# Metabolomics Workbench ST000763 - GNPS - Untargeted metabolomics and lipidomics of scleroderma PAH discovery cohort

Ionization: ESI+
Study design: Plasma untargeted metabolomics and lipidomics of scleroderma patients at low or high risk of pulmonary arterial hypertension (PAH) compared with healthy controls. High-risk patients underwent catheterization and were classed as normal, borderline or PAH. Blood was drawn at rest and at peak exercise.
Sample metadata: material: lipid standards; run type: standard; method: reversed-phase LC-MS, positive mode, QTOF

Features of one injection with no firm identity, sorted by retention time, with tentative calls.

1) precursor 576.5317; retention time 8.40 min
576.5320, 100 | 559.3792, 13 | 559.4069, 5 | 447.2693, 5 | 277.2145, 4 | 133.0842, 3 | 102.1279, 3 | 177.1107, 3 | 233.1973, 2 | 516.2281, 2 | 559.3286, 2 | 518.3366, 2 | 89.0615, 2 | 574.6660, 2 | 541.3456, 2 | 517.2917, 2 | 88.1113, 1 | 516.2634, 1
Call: Fragments with one fitting formula: 102.1279 C6H16N+, 88.1113 C5H14N+. Formula: undetermined. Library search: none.

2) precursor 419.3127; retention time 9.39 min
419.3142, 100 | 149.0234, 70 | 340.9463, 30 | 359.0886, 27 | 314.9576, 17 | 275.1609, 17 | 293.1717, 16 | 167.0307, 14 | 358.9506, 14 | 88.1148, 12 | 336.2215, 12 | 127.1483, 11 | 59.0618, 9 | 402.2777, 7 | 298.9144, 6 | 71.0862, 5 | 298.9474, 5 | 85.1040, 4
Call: Tentative composition C26H43O4+. This scan alone may not settle the call.

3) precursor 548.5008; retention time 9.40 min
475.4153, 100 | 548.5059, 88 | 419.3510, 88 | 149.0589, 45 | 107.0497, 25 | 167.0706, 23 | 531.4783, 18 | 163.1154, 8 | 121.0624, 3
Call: Likely Irganox 1076, CCCCCCCCCCCCCCCCCCOC(=O)CCc1cc(C(C)(C)C)c(O)c(C(C)(C)C)c1 or a close isomer (C35H62O3, [M+NH4]+). Likely class: Fatty Acyls.
Peak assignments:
107.0497 C7H7O+
149.0589 C9H9O2+
167.0706 C9H11O3+
419.3510 C27H47O3+
475.4153 C31H55O3+ (C4H11N lost)
531.4783 C35H63O3+ (NH3 lost)
548.5059 precursor
Candidates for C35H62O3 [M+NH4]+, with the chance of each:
Irganox 1076, CCCCCCCCCCCCCCCCCCOC(=O)CCc1cc(C(C)(C)C)c(O)c(C(C)(C)C)c1, p=0.39
octadecyl 3-(2,3-ditert-butyl-4-hydroxyphenyl)propanoate, CCCCCCCCCCCCCCCCCCOC(=O)CCc1ccc(O)c(C(C)(C)C)c1C(C)(C)C, p=0.03
other, p=0.58
